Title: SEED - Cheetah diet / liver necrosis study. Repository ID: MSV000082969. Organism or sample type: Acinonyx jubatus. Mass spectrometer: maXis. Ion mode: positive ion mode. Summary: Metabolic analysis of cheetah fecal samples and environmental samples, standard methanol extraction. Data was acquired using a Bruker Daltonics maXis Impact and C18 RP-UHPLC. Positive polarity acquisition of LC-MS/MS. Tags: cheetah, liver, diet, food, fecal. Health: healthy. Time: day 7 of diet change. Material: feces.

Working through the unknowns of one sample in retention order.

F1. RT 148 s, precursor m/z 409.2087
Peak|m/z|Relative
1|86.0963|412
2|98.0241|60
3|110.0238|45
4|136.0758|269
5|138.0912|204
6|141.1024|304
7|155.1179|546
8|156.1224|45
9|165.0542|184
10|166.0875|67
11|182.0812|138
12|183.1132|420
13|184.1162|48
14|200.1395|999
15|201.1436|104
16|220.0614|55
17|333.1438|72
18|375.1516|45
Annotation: [M+H]+ of C19H28N4O6; a weak lead is Asn-Leu-Tyr, CC(C)CC(NC(=O)C(N)CC(N)=O)C(=O)NC(Cc1ccc(O)cc1)C(=O)O or something close to it. Likely class: Polypeptides. (p = 0.52).
Peak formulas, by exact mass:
- 220.0614 = C11H10NO4+ (loss of C8H19N3O2)
- 200.1395 = C9H18N3O2+
- 183.1132 = C9H15N2O2+
- 182.0812 = C9H12NO3+
- 166.0875 = C9H12NO2+
- 165.0542 = C7H7N3O2+•
- 155.1179 = C8H15N2O+
- 141.1024 = C7H13N2O+
- 138.0912 = C8H12NO+
- 136.0758 = C8H10NO+
- 110.0238 = C5H4NO2+
- 98.0241 = C4H4NO2+
- 86.0963 = C5H12N+
Chance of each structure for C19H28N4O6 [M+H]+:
- Asn-Leu-Tyr, CC(C)CC(NC(=O)C(N)CC(N)=O)C(=O)NC(Cc1ccc(O)cc1)C(=O)O (0.42)
- Asn-Ile-Tyr, CCC(C)C(NC(=O)C(N)CC(N)=O)C(=O)NC(Cc1ccc(O)cc1)C(=O)O (0.10)
- other (0.48)

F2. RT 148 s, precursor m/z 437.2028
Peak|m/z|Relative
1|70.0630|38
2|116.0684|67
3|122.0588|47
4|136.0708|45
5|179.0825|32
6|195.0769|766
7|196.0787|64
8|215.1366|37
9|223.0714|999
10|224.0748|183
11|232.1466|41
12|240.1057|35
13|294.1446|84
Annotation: Best ion formula, uncertain: C20H29N4O7+. (p = 0.58).
Peak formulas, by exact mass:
- 223.0714 = C10H11N2O4+
- 195.0769 = C9H11N2O3+

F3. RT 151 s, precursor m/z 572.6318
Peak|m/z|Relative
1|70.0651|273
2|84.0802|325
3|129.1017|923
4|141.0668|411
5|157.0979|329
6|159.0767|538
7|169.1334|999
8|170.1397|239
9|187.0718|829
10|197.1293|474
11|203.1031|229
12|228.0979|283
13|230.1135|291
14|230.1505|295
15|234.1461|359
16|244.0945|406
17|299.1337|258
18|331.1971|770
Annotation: By mass alone: 159.0767 C6H11N2O3+, 141.0668 C6H9N2O2+, 70.0651 C4H8N+. Possible markers: 70.0651 (proline immonium).

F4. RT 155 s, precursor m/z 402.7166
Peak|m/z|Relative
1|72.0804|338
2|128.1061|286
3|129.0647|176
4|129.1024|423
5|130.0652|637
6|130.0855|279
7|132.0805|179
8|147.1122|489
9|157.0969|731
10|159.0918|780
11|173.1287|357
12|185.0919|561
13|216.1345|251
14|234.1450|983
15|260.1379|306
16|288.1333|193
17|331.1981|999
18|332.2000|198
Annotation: By mass alone: 159.0918 C10H11N2+, 130.0652 C9H8N+, 72.0804 C4H10N+. Possible markers: 159.0918 (tryptophan immonium), 130.0652 (indole methylene).

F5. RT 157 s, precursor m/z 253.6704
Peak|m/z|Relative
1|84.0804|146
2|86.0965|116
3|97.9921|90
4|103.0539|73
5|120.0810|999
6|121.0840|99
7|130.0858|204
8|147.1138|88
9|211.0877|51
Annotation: Not annotated.

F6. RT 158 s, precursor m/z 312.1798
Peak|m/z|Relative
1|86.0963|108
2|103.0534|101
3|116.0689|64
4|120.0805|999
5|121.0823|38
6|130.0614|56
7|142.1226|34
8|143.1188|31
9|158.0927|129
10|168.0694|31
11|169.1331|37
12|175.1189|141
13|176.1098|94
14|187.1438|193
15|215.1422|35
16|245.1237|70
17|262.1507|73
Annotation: By mass alone: 120.0805 C8H10N+, 86.0963 C5H12N+. Possible markers: 120.0805 (phenylalanine immonium).

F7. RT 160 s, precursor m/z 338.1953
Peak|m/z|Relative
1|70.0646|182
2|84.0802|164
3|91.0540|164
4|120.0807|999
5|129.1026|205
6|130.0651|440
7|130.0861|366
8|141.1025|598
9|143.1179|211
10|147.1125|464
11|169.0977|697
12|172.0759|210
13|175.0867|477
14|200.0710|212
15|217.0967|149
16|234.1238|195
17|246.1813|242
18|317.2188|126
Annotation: Best ion formula, uncertain: C16H29NNaO5+. This ion alone may not settle the call.

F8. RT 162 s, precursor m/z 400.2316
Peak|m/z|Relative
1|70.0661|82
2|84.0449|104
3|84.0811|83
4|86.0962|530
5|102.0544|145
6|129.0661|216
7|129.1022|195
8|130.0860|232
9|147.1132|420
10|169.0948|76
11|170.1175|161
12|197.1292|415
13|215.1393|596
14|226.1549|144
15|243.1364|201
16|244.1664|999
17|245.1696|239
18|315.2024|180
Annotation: By mass alone: 147.1132 C6H15N2O2+, 129.0661 C5H9N2O2+, 86.0962 C5H12N+, 84.0811 C5H10N+, 84.0449 C4H6NO+, 70.0661 C4H8N+. Possible markers: 86.0962 (leucine or isoleucine immonium).

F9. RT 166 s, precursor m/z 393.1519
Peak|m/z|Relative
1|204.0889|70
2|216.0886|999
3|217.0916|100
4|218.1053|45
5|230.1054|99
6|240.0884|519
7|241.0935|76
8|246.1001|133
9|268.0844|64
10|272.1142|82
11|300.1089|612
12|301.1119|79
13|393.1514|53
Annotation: [M+H]+ of C16H20N6O6; best candidate, uncertain: COC(=O)NC(C(=O)OC)C(O)Cc1c(C)nc2n(C)c3nc[nH]c3c(=O)n12. Likely class: Carboxylic acids and derivatives. (p = 0.66).
Peak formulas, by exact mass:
- 393.1514 = C16H21N6O6+ precursor
- 300.1089 = C11H16N4O6+•
- 268.0844 = C13H10N5O2+ (loss of C3H11NO4)
- 246.1001 = C11H12N5O2+ (loss of C5H9NO4)
- 230.1054 = C11H12N5O+ (loss of C5H9NO5)
- 218.1053 = C10H12N5O+ (loss of C6H9NO5)
- 204.0889 = C9H10N5O+ (loss of C7H11NO5)
Chance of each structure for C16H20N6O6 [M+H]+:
- COC(=O)NC(C(=O)OC)C(O)Cc1c(C)nc2n(C)c3nc[nH]c3c(=O)n12 (0.66)
- COC(=O)NC(CC(O)c1c(C)nc2n(C)c3nc[nH]c3c(=O)n12)C(=O)OC (in silico) (0.03)
- other (0.31)

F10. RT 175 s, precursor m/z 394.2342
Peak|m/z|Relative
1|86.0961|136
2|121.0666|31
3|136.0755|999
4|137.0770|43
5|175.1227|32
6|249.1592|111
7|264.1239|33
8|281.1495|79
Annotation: Likely formula C20H31N3O5 ([M+H]+, ion C20H32N3O5+). (p = 0.97).
Peak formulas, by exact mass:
- 281.1495 = C14H21N2O4+ (loss of C6H11NO)
- 136.0755 = C8H10NO+
- 86.0961 = C5H12N+
Chance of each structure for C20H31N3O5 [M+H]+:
- Leu-Tyr-Val, CC(C)CC(N)C(=O)NC(Cc1ccc(O)cc1)C(=O)NC(C(=O)O)C(C)C (0.06)
- Tyr-Ile-Val, CCC(C)C(NC(=O)C(N)Cc1ccc(O)cc1)C(=O)NC(C(=O)O)C(C)C (0.04)
- other (0.90)

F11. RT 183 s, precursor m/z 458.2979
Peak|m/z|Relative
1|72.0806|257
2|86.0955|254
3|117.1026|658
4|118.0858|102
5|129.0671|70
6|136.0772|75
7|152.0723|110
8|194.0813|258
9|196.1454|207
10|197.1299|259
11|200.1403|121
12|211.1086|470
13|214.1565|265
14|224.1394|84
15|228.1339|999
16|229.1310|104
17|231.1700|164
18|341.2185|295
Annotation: Likely formula C21H39N5O6 ([M+H]+, ion C21H40N5O6+). (p = 0.96).
Peak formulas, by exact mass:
- 341.2185 = C16H29N4O4+ (loss of C5H11NO2)
- 229.1310 = C9H17N4O3+
- 224.1394 = C11H18N3O2+
- 214.1565 = C10H20N3O2+
- 211.1086 = C10H15N2O3+
- 200.1403 = C9H18N3O2+
- 197.1299 = C10H17N2O2+
- 196.1454 = C10H18N3O+
- 194.0813 = C10H12NO3+
- 152.0723 = C8H10NO2+
- 136.0772 = C8H10NO+
- 129.0671 = C5H9N2O2+
- 117.1026 = C5H13N2O+
- 72.0806 = C4H10N+
Chance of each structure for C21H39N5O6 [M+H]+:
- CC(C)CC(NC(=O)C(CCC(N)=O)NC(=O)C(N)C(C)C)C(=O)NC(C(=O)O)C(C)C (in silico) (0.11)
- CCC(C)C(NC(=O)C(CCC(N)=O)NC(=O)C(N)C(C)C)C(=O)NC(C(=O)O)C(C)C (in silico) (0.03)
- other (0.86)

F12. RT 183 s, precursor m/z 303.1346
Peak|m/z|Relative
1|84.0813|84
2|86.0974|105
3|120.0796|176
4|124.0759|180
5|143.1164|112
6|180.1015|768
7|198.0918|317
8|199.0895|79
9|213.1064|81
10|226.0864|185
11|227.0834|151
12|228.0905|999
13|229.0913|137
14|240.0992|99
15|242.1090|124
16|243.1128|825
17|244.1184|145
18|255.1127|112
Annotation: Precursor loses C2H4O2 to 243.1128. By mass alone: 86.0974 C5H12N+, 84.0813 C5H10N+.

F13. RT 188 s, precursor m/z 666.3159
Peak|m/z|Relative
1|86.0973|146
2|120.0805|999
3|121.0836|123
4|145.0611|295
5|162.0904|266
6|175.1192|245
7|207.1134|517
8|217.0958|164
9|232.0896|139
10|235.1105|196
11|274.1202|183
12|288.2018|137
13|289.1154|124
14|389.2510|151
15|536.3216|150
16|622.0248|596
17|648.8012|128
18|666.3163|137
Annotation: Best ion formula, uncertain: C26H48N7O11S+. A better scan would help confirm this. (p = 0.60).
Peak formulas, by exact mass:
- 666.3163 = C26H48N7O11S+ precursor
- 288.2018 = C15H30NO2S+
- 207.1134 = C11H15N2O2+
- 175.1192 = C6H15N4O2+
- 145.0611 = C5H9N2O3+
- 120.0805 = C8H10N+
- 86.0973 = C5H12N+

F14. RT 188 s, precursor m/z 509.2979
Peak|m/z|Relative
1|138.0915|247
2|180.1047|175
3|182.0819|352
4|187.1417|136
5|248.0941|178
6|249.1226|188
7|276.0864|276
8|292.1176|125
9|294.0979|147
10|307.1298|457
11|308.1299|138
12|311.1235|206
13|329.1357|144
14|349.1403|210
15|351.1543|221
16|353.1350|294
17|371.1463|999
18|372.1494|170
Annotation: Likely formula C25H40N4O7 ([M+H]+, ion C25H41N4O7+). Likely class: Polypeptides. A better scan would help confirm this. (p = 0.89).
Peak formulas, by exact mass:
- 353.1350 = C16H21N2O7+ (loss of C9H20N2)
- 349.1403 = C17H21N2O6+ (loss of C8H20N2O)
- 329.1357 = C14H21N2O7+ (loss of C11H20N2)
- 307.1298 = C15H19N2O5+
- 294.0979 = C14H16NO6+
- 292.1176 = C13H16N4O4+•
- 276.0864 = C12H12N4O4+•
- 248.0941 = C13H14NO4+
- 182.0819 = C9H12NO3+
- 138.0915 = C8H12NO+

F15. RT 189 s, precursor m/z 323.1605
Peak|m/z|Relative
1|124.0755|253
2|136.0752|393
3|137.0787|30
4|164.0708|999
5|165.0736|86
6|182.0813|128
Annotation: Best ion formula, uncertain: C16H23N2O5+. (p = 0.51).
Peak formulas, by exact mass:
- 182.0813 = C9H12NO3+ (loss of C7H11NO2)
- 164.0708 = C9H10NO2+ (loss of C7H13NO3)
- 124.0755 = C7H10NO+ (loss of C9H13NO4)

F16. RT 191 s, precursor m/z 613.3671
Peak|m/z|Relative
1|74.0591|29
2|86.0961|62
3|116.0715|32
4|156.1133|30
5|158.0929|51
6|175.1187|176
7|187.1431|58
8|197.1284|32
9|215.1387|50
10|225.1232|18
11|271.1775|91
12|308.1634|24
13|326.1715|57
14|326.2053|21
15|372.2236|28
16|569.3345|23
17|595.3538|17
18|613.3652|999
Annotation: By mass alone: 158.0929 C6H12N3O2+, 156.1133 C7H14N3O+, 116.0715 C5H10NO2+, 86.0961 C5H12N+. Possible markers: 86.0961 (leucine or isoleucine immonium).

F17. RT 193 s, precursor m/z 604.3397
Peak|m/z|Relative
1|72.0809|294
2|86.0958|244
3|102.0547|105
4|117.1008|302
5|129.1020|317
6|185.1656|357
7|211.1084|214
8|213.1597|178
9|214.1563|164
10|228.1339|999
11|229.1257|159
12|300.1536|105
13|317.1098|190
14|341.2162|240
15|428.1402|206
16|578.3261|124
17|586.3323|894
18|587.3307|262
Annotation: By mass alone: 102.0547 C4H8NO2+, 72.0809 C4H10N+.

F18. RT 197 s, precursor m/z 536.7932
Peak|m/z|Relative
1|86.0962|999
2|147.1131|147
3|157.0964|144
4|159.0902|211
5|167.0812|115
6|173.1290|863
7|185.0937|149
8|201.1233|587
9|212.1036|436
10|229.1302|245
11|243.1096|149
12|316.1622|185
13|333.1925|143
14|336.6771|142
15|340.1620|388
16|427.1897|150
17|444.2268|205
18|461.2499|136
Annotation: By mass alone: 147.1131 C6H15N2O2+, 86.0962 C5H12N+. Possible markers: 86.0962 (leucine or isoleucine immonium).

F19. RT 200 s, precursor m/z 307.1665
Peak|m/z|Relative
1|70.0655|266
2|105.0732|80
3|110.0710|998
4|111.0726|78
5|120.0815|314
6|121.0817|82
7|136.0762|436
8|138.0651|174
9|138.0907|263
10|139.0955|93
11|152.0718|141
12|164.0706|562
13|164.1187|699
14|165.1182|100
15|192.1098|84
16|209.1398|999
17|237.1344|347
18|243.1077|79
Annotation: By mass alone: 164.1187 C9H14N3+, 152.0718 C8H10NO2+, 120.0815 C8H10N+, 110.0710 C5H8N3+, 70.0655 C4H8N+. Possible markers: 120.0815 (phenylalanine immonium), 110.0710 (histidine immonium), 70.0655 (proline immonium).

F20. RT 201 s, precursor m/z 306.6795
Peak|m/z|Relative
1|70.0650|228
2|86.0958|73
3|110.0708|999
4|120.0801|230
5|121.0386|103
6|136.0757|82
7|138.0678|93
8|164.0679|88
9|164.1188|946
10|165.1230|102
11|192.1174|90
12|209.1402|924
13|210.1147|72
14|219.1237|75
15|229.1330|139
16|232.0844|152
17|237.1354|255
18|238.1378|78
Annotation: By mass alone: 70.0650 C4H8N+. Possible markers: 70.0650 (proline immonium).

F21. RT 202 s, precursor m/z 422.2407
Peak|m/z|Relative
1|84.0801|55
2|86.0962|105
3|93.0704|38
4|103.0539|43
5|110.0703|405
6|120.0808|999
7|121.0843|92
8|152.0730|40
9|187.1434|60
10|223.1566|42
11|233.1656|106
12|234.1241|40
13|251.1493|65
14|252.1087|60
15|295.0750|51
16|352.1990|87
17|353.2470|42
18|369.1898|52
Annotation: By mass alone: 120.0808 C8H10N+, 86.0962 C5H12N+. Possible markers: 120.0808 (phenylalanine immonium).

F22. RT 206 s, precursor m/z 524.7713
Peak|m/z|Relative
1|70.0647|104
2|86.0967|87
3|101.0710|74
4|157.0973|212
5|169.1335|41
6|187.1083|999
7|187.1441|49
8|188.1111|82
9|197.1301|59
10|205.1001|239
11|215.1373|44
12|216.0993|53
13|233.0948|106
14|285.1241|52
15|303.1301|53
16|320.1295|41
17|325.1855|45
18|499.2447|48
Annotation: By mass alone: 101.0710 C4H9N2O+, 86.0967 C5H12N+, 70.0647 C4H8N+.

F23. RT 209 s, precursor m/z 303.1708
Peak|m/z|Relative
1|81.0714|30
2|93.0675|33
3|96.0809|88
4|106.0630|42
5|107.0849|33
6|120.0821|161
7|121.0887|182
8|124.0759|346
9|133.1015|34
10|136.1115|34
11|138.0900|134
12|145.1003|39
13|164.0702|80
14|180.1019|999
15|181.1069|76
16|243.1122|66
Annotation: Best ion formula, uncertain: C17H23N2O3+. (p = 0.53).
Peak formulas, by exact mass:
- 180.1019 = C10H14NO2+ (loss of C7H9NO)
- 124.0759 = C7H10NO+ (loss of C10H13NO2)
- 121.0887 = C8H11N+•
- 120.0821 = C8H10N+ (loss of C9H13NO3)
- 96.0809 = C6H10N+

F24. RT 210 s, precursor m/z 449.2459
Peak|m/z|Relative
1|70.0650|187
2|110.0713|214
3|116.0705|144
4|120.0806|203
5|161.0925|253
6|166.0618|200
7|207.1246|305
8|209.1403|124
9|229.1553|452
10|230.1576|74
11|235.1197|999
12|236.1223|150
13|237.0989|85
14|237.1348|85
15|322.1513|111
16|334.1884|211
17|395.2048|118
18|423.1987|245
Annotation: Reads as magnesium adduct ion (MgC17H37N4O8+). (p = 0.81)

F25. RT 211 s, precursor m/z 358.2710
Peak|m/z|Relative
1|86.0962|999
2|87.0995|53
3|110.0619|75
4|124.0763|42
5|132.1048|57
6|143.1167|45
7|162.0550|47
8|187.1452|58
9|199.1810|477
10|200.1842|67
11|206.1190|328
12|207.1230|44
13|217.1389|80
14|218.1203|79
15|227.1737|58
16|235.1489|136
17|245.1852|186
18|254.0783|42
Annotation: Best ion formula, uncertain: C18H36N3O4+. (p = 0.75).
Peak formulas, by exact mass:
- 199.1810 = C11H23N2O+ (loss of C7H13NO3)
- 187.1452 = C9H19N2O2+ (loss of C9H17NO2)
- 162.0550 = C9H8NO2+ (loss of C9H28N2O2)
- 124.0763 = C7H10NO+
- 86.0962 = C5H12N+
